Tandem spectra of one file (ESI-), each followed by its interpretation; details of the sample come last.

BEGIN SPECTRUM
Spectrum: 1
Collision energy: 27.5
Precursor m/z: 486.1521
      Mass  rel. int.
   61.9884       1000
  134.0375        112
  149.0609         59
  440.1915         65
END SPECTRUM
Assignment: Formula candidates: C23H24N3O9- (score 0.34, explains 79%); C24H28N3O4S2- (score 0.12, explains 87%).

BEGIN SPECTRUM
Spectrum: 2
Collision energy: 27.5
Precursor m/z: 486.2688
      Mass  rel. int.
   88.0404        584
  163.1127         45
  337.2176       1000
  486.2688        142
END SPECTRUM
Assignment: Fragments with one fitting formula: 88.0404 C3H6NO2-. Formula candidates: C28H40NO4S- (score 0.21, explains 95%).

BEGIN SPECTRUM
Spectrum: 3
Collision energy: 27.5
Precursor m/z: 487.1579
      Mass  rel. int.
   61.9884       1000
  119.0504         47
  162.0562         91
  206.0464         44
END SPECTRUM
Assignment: No confident match or formula.

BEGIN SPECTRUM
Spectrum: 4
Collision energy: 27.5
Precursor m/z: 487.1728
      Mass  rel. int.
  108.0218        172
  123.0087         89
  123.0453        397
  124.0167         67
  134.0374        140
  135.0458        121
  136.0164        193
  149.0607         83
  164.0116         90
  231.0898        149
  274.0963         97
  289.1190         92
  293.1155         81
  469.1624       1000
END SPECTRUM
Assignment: Losses from the precursor: H2O to 469.1624. Fragments with one fitting formula: 123.0453 C7H7O2-. Formula candidates: C22H27ClF3N4O3- (score 0.12, explains 100%).

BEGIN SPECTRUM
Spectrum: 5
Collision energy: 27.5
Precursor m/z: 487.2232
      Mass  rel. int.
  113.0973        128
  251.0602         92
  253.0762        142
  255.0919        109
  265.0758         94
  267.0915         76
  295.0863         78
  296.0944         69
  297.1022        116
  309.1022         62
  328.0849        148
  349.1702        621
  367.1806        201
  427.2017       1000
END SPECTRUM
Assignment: Losses from the precursor: C2H4O2 to 427.2017. Fragments with one fitting formula: 113.0973 C7H13O-. Formula candidates: C20H41O9P2- (score 0.43, explains 100%); C29H31N2O5- (score 0.41, explains 95%).

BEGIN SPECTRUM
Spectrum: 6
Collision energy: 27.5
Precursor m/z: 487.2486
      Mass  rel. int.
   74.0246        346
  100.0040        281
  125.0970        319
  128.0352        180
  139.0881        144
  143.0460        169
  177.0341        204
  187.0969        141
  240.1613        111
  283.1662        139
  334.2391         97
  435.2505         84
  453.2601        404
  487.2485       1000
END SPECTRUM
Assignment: Losses from the precursor: H2S to 453.2601. Fragments with one fitting formula: 143.0460 C5H7N2O3-, 128.0352 C5H6NO3-, 125.0970 C8H13O-, 100.0040 C3H2NO3-, 74.0246 C2H4NO2-. Possible markers: 74.0246 (glycinate). Formula candidates: C23H39N2O7S- (score 0.26, explains 90%).

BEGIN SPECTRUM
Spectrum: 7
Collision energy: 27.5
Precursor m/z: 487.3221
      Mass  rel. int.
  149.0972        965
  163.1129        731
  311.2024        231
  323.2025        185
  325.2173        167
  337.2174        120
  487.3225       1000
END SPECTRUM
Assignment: Fragments with one fitting formula: 163.1129 C11H15O-, 149.0972 C10H13O-.

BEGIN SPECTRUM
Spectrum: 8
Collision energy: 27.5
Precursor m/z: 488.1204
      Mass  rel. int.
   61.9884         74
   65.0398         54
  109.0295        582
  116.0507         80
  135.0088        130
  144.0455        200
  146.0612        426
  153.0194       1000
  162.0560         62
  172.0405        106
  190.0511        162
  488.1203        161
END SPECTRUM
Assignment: Formula candidates: C23H22NO11- (score 0.74, explains 98%); C24H26NO6S2- (score 0.17, explains 98%). Top candidate: [M-H]- of C23H23NO11. If C23H22NO11-: main product ions: 190.0511 C10H8NO3-, 172.0405 C10H6NO2-, 162.0560 C9H8NO2-, 153.0194 C7H5O4-, 146.0612 C9H8NO-, 144.0455 C9H6NO-, 116.0507 C8H6N-, 109.0295 C6H5O2-, 65.0398 C5H5-.

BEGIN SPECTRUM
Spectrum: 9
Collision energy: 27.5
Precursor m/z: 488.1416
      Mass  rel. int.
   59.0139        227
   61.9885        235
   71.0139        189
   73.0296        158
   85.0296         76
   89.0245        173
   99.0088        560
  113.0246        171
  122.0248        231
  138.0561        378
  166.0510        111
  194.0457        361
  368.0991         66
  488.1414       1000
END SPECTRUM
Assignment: Formula candidates: C20H26NO13- (score 0.78, explains 100%); C21H30NO8S2- (score 0.12, explains 100%). If C20H26NO13-: main product ions: 368.0991 C16H18NO9-, 194.0457 C9H8NO4-, 166.0510 C8H8NO3-, 138.0561 C7H8NO2-, 122.0248 C6H4NO2-, 113.0246 C5H5O3-, 99.0088 C4H3O3-, 89.0245 C3H5O3-, 85.0296 C4H5O2-, 73.0296 C3H5O2-, 71.0139 C3H3O2-, 59.0139 C2H3O2-.

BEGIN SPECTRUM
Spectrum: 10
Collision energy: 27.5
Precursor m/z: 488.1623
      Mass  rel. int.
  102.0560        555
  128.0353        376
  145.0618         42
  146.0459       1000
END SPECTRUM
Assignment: Fragments with one fitting formula: 146.0459 C5H8NO4-, 128.0353 C5H6NO3-, 102.0560 C4H8NO2-.

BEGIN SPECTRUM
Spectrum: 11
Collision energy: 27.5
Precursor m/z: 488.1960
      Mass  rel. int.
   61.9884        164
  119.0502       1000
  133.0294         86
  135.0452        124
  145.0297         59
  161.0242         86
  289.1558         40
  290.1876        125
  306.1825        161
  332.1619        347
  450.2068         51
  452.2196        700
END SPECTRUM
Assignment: Tentative composition C25H31ClN3O5-.
Assigned peaks: m/z 119.0502 C8H7O-; m/z 133.0294 C8H5O2-; m/z 135.0452 C8H7O2-; m/z 145.0297 C9H5O2-; m/z 161.0242 C9H5O3-; m/z 289.1558 C16H21N2O3-; m/z 290.1876 C16H24N3O2-; m/z 306.1825 C16H24N3O3-; m/z 452.2196 C25H30N3O5- loss of HCl

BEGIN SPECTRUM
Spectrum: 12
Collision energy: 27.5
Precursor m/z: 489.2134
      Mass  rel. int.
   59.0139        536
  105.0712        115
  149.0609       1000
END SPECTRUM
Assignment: Formula candidates: C26H33O9- (score 0.84, explains 92%). Top candidate: [M-H]- of C26H34O9. If C26H33O9-: main product ions: 149.0609 C9H9O2-, 105.0712 C8H9-, 59.0139 C2H3O2-.

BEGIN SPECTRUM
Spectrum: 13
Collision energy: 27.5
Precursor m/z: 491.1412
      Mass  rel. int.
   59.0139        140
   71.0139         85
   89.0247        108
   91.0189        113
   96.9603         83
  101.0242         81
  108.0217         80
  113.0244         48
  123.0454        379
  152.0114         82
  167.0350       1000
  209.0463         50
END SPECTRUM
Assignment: Tentatively COc1cc(C(=O)OCC2OC(OC3OC(CO)C(O)C(O)C3O)C(O)C(O)C2O)ccc1O or a related isomer (C20H28O14, [M-H]-). Likely class: Tannins.
Structure candidates for C20H28O14 [M-H]-, most likely first: 6-O-Vanilloylsucrose, COc1cc(C(=O)OCC2OC(OC3(CO)OC(CO)C(O)C3O)C(O)C(O)C2O)ccc1O (12%); COc1cc(C(=O)OCC2OC(OC3OC(CO)C(O)C(O)C3O)C(O)C(O)C2O)ccc1O (9%); COc1cc(C(=O)OC2OC(COC3OC(CO)C(O)C(O)C3O)C(O)C(O)C2O)ccc1O (in silico) (3%); something else (76%)
Assigned peaks: m/z 59.0139 C2H3O2-; m/z 71.0139 C3H3O2-; m/z 89.0247 C3H5O3-; m/z 101.0242 C4H5O3-; m/z 113.0244 C5H5O3-; m/z 123.0454 C7H7O2-; m/z 167.0350 C8H7O4-

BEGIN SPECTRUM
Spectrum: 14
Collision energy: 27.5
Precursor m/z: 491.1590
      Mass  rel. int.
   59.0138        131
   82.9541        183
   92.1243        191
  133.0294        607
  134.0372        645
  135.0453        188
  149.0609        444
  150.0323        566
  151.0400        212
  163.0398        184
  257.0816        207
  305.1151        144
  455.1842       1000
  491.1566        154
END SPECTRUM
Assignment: Fragments with one fitting formula: 59.0138 C2H3O2-.

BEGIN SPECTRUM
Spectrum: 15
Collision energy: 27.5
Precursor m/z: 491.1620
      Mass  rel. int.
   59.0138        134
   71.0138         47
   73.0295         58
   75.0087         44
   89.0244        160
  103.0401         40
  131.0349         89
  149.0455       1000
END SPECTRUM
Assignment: Fragments with one fitting formula: 149.0455 C5H9O5-, 131.0349 C5H7O4-, 89.0244 C3H5O3-, 73.0295 C3H5O2-, 59.0138 C2H3O2-. Possible markers: 89.0244 (lactate). Formula candidates: C30H23N2O5- (score 0.08, explains 100%).

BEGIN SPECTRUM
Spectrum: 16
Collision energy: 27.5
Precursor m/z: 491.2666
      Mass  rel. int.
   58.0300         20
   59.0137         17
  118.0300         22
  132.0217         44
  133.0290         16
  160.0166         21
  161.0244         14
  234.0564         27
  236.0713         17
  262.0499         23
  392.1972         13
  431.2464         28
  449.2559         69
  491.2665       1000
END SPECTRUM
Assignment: Tentative composition C28H35N4O4-.
Assigned peaks: m/z 58.0300 C2H4NO-; m/z 59.0137 C2H3O2-; m/z 118.0300 C7H4NO-; m/z 133.0290 C8H5O2-; m/z 161.0244 C9H5O3-; m/z 234.0564 C15H8NO2-; m/z 236.0713 C15H10NO2-; m/z 392.1972 C23H26N3O3- loss of C5H9NO; m/z 449.2559 C26H33N4O3- loss of C2H2O; m/z 491.2665 C28H35N4O4- precursor

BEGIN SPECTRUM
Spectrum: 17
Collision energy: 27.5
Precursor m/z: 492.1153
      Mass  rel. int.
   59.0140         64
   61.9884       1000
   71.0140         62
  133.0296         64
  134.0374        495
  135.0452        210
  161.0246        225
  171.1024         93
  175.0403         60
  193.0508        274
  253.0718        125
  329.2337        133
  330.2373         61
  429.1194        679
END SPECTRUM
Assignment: Formula candidates: C22H22NO12- (score 0.85, explains 86%). If C22H22NO12-: fragment formulas: 253.0718 C12H13O6-, 193.0508 C10H9O4-, 175.0403 C10H7O3-, 171.1024 C9H15O3-, 161.0246 C9H5O3-, 135.0452 C8H7O2-, 133.0296 C8H5O2-, 71.0140 C3H3O2-, 59.0140 C2H3O2-.

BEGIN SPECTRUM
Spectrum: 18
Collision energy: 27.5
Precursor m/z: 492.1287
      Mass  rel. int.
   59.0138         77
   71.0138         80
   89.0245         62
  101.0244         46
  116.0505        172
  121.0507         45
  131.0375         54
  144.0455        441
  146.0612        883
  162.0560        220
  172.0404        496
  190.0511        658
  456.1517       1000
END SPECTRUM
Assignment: Losses from the precursor: HCl to 456.1517. Fragments with one fitting formula: 116.0505 C8H6N-, 89.0245 C3H5O3-, 71.0138 C3H3O2-, 59.0138 C2H3O2-.

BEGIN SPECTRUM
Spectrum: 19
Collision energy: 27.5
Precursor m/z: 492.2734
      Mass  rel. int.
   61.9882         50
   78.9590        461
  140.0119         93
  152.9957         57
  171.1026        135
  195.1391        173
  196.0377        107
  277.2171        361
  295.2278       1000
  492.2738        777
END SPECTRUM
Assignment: Tentatively the lipid LPE 18:2;O (C23H44NO8P, [M-H]-).
Assigned peaks: m/z 78.9590 O3P-; m/z 140.0119 C2H7NO4P-; m/z 152.9957 C3H6O5P-; m/z 171.1026 C9H15O3-; m/z 195.1391 C12H19O2-; m/z 196.0377 C5H11NO5P-; m/z 277.2171 C18H29O2-; m/z 295.2278 C18H31O3-; m/z 492.2738 C23H43NO8P- precursor

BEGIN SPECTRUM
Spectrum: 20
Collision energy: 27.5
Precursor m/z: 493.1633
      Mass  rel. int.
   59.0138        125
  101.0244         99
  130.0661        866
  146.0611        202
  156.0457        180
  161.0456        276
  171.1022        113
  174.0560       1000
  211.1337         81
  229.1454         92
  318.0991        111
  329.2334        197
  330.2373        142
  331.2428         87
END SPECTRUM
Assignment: Fragments with one fitting formula: 171.1022 C9H15O3-, 161.0456 C6H9O5-, 130.0661 C9H8N-, 101.0244 C4H5O3-, 59.0138 C2H3O2-. Possible markers: 161.0456 (hexose fragment).

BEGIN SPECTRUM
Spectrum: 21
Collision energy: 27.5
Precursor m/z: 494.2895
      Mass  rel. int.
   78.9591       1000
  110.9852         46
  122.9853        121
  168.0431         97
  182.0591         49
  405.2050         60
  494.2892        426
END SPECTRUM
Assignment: C23H45NO8P-; most likely C23H46NO8P as [M-H]-. No structure assigned. Likely class: Glycerophospholipids.
Assigned peaks: m/z 78.9591 O3P-; m/z 110.9852 CH4O4P-; m/z 122.9853 C2H4O4P-; m/z 168.0431 C4H11NO4P-; m/z 182.0591 C5H13NO4P-; m/z 405.2050 C19H34O7P- loss of C4H11NO; m/z 494.2892 C23H45NO8P- precursor

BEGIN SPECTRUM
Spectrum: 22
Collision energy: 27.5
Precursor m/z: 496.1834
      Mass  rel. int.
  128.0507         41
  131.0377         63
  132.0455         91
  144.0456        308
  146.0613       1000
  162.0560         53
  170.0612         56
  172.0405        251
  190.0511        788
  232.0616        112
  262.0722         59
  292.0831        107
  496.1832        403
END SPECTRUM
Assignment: Formula candidates: C23H30NO11- (score 0.42, explains 100%); C24H34NO6S2- (score 0.11, explains 100%).

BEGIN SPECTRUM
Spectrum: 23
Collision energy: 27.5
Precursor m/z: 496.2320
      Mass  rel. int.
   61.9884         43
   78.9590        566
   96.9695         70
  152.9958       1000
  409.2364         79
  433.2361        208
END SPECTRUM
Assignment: C21H39NO10P-; most likely C21H40NO10P as [M-H]-. No structure assigned. Likely class: Glycerophospholipids.
Assigned peaks: m/z 78.9590 O3P-; m/z 96.9695 H2O4P-; m/z 152.9958 C3H6O5P-; m/z 409.2364 C19H38O7P- loss of C2HNO3

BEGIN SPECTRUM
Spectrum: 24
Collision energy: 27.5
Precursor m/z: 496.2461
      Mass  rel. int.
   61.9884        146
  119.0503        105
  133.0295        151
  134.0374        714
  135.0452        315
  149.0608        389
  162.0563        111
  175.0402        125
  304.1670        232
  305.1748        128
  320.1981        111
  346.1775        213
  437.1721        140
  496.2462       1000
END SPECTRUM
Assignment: Losses from the precursor: C3H9N to 437.1721. Formula candidates: C25H39NO7P- (score 0.66, explains 100%). If C25H39NO7P-: fragment formulas: 437.1721 C22H30O7P-, 346.1775 C16H29NO5P-, 320.1981 C15H31NO4P-, 305.1748 C18H25O4-, 304.1670 C14H27NO4P-, 175.0402 C10H7O3-, 162.0563 C9H8NO2-, 149.0608 C9H9O2-, 135.0452 C8H7O2-, 133.0295 C8H5O2-, 119.0503 C8H7O-.

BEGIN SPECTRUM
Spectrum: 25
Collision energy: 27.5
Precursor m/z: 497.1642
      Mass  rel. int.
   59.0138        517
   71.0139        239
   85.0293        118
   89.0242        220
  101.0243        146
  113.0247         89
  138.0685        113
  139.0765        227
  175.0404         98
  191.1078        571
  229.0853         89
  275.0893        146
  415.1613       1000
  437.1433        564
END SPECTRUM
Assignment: Losses from the precursor: C2H4O2 to 437.1433. Fragments with one fitting formula: 139.0765 C8H11O2-, 113.0247 C5H5O3-, 101.0243 C4H5O3-, 89.0242 C3H5O3-, 85.0293 C4H5O2-, 71.0139 C3H3O2-, 59.0138 C2H3O2-. Possible markers: 89.0242 (lactate).

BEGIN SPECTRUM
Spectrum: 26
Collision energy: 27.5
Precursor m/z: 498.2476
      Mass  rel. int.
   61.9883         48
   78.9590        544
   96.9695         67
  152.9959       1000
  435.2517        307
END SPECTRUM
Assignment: Tentative composition C21H41NO10P-.
Assigned peaks: m/z 78.9590 O3P-; m/z 96.9695 H2O4P-; m/z 152.9959 C3H6O5P-

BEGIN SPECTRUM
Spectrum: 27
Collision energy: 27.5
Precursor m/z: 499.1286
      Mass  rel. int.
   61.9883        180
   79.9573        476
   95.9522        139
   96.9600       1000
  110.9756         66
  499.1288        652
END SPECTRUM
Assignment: Formula candidates: C23H23N4O7S- (score 0.17, explains 96%).

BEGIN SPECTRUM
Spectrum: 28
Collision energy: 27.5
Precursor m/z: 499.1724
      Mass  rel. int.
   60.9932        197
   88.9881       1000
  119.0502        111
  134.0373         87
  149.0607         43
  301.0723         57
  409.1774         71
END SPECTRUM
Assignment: Formula candidates: C25H27N2O9- (score 0.72, explains 94%). Top candidate: [M-H]- of C25H28N2O9. If C25H27N2O9-: assigned ions: 409.1774 C23H25N2O5-, 301.0723 C16H13O6-, 149.0607 C9H9O2-, 119.0502 C8H7O-, 88.9881 C2HO4-, 60.9932 CHO3-.

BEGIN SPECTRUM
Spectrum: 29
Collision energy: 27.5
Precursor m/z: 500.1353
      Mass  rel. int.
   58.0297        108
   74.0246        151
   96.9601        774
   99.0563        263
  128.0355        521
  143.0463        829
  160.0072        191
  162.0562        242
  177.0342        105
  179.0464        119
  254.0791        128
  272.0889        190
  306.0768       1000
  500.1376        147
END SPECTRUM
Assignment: Fragments with one fitting formula: 143.0463 C5H7N2O3-, 128.0355 C5H6NO3-, 99.0563 C4H7N2O-, 74.0246 C2H4NO2-, 58.0297 C2H4NO-. Possible markers: 74.0246 (glycinate).

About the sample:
Study organism: Zea mays
Mass spectrometer: Q Exactive
Data set: Reference metabolome of Zea mays, several tissues, redundant spectra removed
